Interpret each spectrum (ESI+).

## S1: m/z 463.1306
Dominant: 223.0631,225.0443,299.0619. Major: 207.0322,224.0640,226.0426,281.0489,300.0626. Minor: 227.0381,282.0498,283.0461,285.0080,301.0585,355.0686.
Formula: undetermined. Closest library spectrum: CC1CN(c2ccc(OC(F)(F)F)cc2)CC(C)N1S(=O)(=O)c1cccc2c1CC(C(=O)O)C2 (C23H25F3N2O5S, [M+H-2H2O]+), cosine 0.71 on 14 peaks; too weak to name it. RT = 410 s

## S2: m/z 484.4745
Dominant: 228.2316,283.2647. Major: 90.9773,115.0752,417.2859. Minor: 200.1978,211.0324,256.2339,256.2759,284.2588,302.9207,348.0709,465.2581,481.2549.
Ion formula C30H62NO3+; adduct and structure open. A better scan would help confirm this. (p = 0.91). RT = 399 s.
Assigned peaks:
  m/z 115.0752 C6H11O2+
  m/z 228.2316 C14H30NO+
  m/z 283.2647 C18H35O2+
  m/z 284.2588 C17H34NO2+

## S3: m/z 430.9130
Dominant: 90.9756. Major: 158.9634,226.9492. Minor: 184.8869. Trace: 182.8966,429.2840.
Probably not a sample metabolite as such: salt cluster ion, C6H6O12Na7+. (p = 0.84). RT = 420 s

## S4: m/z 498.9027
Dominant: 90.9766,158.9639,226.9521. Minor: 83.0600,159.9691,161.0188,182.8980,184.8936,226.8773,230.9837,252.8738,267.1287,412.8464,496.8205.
Reads as inorganic or metal-containing ion. (p = 0.80). RT = 420 s

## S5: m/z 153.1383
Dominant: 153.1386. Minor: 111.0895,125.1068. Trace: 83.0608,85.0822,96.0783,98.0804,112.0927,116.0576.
Ion formula C9H17N2+; adduct and structure open. A better scan would help confirm this. (p = 0.97). RT = 411 s.
Assigned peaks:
  m/z 83.0608 C4H7N2+ (loss of C5H10)
  m/z 125.1068 C7H13N2+ (loss of C2H4)
  m/z 153.1386 C9H17N2+ precursor

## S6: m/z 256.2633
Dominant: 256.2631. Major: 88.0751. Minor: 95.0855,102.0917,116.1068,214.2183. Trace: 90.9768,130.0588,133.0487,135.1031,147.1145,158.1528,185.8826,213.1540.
C16H34NO+; most likely C16H33NO as [M+H]+. No structure assigned. RT = 416 s

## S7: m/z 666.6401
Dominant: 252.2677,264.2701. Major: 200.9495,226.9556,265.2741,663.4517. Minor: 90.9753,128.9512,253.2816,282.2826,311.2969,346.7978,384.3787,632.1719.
Likely the lipid Cer 42:1;O3 (C42H83NO4, [M+H]+). Some main peaks are unassigned, so the spectrum may be mixed. RT = 406 s

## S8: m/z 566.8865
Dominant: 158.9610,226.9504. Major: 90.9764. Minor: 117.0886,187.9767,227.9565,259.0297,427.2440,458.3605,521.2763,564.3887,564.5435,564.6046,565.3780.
Probably not a sample metabolite as such: salt cluster ion, C8O8F12Na5+. A better scan would help confirm this. (p = 0.79). RT = 418 s

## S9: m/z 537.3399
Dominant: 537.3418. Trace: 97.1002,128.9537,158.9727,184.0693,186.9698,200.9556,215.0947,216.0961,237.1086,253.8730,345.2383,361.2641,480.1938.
Tentative composition C28H50NaO8+. A better scan would help confirm this. RT = 387 s

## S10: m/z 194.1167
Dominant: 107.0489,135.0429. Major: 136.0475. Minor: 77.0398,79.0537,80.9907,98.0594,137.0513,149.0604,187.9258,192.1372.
Ion formula C11H16NO2+; adduct and structure open. A better scan would help confirm this. RT = 346 s

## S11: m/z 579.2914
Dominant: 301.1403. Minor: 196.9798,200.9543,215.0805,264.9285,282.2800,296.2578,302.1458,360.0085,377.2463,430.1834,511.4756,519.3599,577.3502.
Tentative composition C32H44NaO8+. A better scan would help confirm this. (p = 0.81). RT = 392 s.
Assigned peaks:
  m/z 301.1403 C16H22NaO4+

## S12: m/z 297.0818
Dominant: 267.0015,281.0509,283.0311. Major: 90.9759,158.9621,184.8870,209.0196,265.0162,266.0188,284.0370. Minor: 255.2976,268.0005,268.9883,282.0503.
Reads as siloxane background ion. A better scan would help confirm this. (p = 0.93). RT = 394 s

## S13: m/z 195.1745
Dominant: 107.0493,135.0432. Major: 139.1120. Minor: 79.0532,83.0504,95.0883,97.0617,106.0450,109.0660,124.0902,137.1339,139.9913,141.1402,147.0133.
Tentative composition C13H23O+. RT = 371 s

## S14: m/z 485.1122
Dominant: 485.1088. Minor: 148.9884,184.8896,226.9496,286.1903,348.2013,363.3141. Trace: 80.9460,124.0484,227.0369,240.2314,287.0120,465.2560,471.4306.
Ion formula C23H21F3N2NaO3S+; adduct and structure open. Another ion of the same compound would help confirm this. RT = 409 s

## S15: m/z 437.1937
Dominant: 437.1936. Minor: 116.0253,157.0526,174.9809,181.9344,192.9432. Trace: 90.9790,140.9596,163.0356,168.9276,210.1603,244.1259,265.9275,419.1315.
Tentative composition C24H30NaO6+. A better scan would help confirm this. RT = 332 s

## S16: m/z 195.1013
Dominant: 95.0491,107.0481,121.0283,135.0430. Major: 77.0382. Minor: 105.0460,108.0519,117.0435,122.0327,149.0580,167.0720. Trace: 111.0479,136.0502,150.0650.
C11H15O3+; most likely C11H14O3 as [M+H]+. No structure assigned. A better scan would help confirm this. (p = 0.79). RT = 331 s.
Assigned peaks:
  m/z 77.0382 C6H5+
  m/z 95.0491 C6H7O+
  m/z 121.0283 C7H5O2+ (loss of C4H10O)
Chance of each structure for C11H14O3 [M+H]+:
  Butyl paraben, CCCCOC(=O)c1ccc(O)cc1, p=15%
  Isobutyl 4-hydroxybenzoate, CC(C)COC(=O)c1ccc(O)cc1, p=5%
  something else, p=80%

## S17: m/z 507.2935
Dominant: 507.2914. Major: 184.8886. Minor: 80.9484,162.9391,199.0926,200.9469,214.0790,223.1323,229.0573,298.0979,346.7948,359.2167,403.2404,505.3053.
Tentative composition C26H44NaO8+. A better scan would help confirm this. RT = 390 s

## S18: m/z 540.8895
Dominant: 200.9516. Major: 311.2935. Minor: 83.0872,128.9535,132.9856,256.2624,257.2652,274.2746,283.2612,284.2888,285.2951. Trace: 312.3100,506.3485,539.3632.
Reads as inorganic or metal-containing ion. A better scan would help confirm this. (p = 0.75). RT = 421 s

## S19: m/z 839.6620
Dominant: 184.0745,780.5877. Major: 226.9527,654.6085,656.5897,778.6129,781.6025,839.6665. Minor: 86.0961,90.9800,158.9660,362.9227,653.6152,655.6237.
Tentative composition C48H92N2O7P+. A better scan would help confirm this. (p = 0.75). RT = 391 s.
Assigned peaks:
  m/z 86.0961 C5H12N+
  m/z 778.6129 C46H85NO6P+ (loss of C2H7NO)
  m/z 780.5877 C45H83NO7P+ (loss of C3H9N)
  m/z 781.6025 C45H84NO7P+•
  m/z 839.6665 C48H92N2O7P+ precursor

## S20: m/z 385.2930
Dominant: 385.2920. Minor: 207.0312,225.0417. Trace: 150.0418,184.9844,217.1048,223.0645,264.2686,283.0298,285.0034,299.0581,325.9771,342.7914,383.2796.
Reads as siloxane background ion. A better scan would help confirm this. (p = 0.93). RT = 394 s

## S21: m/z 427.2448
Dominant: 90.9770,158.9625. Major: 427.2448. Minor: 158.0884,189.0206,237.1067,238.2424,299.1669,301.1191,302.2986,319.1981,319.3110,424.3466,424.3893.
Tentative composition C24H36NaO5+. A better scan would help confirm this. Some main peaks are unassigned, so the spectrum may be mixed. RT = 413 s

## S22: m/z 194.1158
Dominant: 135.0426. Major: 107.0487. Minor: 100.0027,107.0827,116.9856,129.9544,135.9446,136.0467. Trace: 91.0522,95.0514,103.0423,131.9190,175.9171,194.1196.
Losses from the precursor: C3H9N to 135.0426. Formula: undetermined. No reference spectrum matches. RT = 309 s

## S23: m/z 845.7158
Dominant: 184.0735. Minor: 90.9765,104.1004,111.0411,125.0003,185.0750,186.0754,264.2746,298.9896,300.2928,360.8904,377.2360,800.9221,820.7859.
Tentative composition C48H98N2O7P+. A better scan would help confirm this. (p = 0.75). RT = 384 s.
Assigned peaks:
  m/z 125.0003 C2H6O4P+
  m/z 184.0735 C5H15NO4P+

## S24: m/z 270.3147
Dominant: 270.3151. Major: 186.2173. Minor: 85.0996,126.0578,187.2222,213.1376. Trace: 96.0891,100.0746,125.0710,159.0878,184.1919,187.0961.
Tentative composition C18H40N+. RT = 412 s

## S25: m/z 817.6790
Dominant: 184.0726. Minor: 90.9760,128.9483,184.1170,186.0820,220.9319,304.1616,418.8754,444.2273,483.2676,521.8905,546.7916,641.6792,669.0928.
Likely the lipid PC O-38:2 (C46H90NO7P, [M+NH4]+). RT = 350 s

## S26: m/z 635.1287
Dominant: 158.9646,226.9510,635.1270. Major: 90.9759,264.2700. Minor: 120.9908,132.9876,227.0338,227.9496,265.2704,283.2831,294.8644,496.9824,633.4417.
Reads as inorganic or metal-containing ion. A better scan would help confirm this. (p = 0.76). RT = 415 s

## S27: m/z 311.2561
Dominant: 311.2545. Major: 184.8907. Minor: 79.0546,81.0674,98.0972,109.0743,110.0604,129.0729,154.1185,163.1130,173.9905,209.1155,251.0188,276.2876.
Small ions: 110.0604 C6H8NO+, 98.0972 C6H12N+, 79.0546 C6H7+. Formula: undetermined. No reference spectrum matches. RT = 403 s

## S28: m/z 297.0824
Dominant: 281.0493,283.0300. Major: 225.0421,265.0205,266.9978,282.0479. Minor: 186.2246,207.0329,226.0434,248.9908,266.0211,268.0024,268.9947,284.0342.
Reads as siloxane background ion. A better scan would help confirm this. (p = 0.93). RT = 359 s

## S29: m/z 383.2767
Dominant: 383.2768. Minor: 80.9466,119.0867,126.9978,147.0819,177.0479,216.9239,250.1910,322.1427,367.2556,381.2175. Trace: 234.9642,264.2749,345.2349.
Tentative composition C22H39O5+. A better scan would help confirm this. RT = 417 s

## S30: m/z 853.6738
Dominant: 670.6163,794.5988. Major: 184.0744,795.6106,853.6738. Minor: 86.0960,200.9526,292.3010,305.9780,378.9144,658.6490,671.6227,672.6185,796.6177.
Likely the lipid SM 42:1;O3 (C47H95N2O7P, [M+Na]+). A better scan would help confirm this. (p = 0.71). RT = 405 s.
Assigned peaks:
  m/z 86.0960 C5H12N+
  m/z 292.3010 C20H38N+
  m/z 670.6163 C44H80NO3+
  m/z 794.5988 C44H86NNaO7P+ (loss of C3H9N)
  m/z 796.6177 C44H88NNaO7P+ (loss of C3H7N)
  m/z 853.6738 C47H95N2NaO7P+ precursor

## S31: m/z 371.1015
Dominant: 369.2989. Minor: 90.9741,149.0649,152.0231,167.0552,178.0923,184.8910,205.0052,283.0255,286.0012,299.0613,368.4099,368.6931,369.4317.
Reads as siloxane background ion. A better scan would help confirm this. (p = 0.93). RT = 411 s

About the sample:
MS platform: maXis
Run type: blank
Method: polar C18 reverse phase, positive ESI, maXis Q-ToF
Dataset: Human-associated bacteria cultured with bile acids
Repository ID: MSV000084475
